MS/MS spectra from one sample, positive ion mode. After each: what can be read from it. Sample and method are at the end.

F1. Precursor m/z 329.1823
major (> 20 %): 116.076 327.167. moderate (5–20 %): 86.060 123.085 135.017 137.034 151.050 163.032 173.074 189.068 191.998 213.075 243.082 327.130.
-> By mass alone: 151.050 C7H7N2O2+, 86.060 C4H8NO+. tR 165 s.

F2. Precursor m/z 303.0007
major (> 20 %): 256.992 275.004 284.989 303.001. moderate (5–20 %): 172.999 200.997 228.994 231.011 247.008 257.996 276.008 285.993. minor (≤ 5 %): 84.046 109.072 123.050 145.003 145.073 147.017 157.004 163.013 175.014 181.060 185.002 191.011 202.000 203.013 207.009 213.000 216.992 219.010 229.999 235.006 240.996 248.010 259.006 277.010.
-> Likely iron adduct ion: FeC13H13NO2S+. Estimated probability 0.78. tR 176 s.

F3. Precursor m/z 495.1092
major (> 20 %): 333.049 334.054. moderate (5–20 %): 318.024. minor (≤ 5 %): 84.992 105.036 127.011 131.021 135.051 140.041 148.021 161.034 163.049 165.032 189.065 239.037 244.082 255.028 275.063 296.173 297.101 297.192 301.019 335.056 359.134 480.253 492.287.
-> No confident match or formula. tR 180 s.

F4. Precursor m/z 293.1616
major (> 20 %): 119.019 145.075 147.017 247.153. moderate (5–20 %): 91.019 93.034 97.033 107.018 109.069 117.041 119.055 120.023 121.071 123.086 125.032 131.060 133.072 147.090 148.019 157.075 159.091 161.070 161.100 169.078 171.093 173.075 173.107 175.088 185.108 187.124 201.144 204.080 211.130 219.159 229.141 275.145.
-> By mass alone: 173.107 C11H13N2+, 131.060 C8H7N2+. tR 219 s.

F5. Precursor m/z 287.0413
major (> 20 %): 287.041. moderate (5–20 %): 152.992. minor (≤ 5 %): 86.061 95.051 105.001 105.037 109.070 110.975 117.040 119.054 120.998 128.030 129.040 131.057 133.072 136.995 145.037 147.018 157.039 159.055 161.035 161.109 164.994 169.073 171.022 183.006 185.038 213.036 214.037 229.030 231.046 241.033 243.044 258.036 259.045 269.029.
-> Precursor loses CO to 259.045. tR 225 s.

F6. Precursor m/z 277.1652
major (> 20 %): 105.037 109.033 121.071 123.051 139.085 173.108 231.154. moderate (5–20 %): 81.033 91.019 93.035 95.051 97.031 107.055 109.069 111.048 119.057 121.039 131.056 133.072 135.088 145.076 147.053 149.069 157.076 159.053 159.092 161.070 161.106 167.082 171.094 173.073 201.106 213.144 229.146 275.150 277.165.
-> By mass alone: 159.092 C10H11N2+, 157.076 C10H9N2+, 145.076 C9H9N2+. tR 240 s.

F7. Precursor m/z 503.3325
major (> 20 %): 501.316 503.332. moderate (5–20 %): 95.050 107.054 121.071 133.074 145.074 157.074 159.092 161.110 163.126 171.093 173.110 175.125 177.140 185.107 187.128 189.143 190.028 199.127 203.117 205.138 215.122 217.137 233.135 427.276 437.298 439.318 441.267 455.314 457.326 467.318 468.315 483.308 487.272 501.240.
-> Precursor loses CH2O2 to 457.326. tR 240 s.

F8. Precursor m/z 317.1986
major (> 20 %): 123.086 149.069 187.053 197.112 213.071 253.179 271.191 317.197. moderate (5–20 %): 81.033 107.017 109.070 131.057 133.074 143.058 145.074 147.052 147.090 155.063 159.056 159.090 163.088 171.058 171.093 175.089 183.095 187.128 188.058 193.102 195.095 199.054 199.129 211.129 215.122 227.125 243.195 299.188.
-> Unassigned. tR 245 s.

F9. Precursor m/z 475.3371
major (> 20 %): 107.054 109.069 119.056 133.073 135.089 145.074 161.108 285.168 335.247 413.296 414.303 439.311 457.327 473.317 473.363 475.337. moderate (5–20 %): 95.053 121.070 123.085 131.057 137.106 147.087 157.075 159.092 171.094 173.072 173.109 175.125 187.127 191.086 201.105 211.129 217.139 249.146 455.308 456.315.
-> By mass alone: 161.108 C10H13N2+, 159.092 C10H11N2+. Possible markers: 159.092 (tryptophan immonium). tR 246 s.

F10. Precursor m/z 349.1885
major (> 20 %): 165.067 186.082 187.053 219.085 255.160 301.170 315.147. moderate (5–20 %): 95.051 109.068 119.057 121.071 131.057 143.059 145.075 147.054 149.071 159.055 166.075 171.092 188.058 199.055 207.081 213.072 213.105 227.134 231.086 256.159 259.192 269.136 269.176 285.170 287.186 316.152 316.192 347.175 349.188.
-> By mass alone: 171.092 C11H11N2+, 159.055 C9H7N2O+. tR 248 s.

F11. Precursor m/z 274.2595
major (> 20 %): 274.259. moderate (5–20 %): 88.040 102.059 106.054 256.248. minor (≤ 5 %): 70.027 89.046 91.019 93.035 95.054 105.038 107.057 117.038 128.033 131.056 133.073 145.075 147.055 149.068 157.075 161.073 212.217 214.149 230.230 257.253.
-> Precursor loses H2O to 256.248. tR 254 s.

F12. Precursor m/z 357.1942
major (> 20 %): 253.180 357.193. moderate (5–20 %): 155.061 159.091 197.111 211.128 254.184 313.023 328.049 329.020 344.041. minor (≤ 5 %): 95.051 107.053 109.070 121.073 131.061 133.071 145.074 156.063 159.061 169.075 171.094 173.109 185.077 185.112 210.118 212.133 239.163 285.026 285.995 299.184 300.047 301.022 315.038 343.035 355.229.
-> By mass alone: 159.091 C10H11N2+, 155.061 C10H7N2+, 131.061 C8H7N2+. Possible markers: 159.091 (tryptophan immonium). tR 260 s.

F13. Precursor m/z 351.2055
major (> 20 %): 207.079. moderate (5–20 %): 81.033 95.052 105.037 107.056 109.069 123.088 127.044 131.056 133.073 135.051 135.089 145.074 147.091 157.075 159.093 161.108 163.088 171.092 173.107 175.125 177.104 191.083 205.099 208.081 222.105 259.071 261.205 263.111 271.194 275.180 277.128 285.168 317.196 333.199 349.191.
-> By mass alone: 171.092 C11H11N2+, 161.108 C10H13N2+, 81.033 C5H5O+. tR 264 s.

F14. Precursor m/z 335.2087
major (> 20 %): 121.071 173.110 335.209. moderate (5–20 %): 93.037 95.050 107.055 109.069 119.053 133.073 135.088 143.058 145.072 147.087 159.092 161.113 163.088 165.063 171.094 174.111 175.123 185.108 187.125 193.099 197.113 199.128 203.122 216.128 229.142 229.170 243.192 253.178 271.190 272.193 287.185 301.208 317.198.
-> Precursor loses H2O to 317.198. By mass alone: 159.092 C10H11N2+. Possible markers: 159.092 (tryptophan immonium). tR 278 s.

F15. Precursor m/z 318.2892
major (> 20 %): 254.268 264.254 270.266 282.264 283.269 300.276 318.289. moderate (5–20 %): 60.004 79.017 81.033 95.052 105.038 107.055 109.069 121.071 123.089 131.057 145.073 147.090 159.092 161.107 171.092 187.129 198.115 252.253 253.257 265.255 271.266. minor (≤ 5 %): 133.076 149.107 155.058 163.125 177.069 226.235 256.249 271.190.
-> By mass alone: 81.033 C5H5O+. tR 280 s.

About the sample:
Organism or sample type: Trachymyrmex septentrionalis and its fungal garden
Acquired on: impact HD
Extract: dichloromethane:methanol 2:1
Material: fungus garden
Chamber: top
Latitude and longitude as deposited: 34.69 N, 78.62 W
Dataset: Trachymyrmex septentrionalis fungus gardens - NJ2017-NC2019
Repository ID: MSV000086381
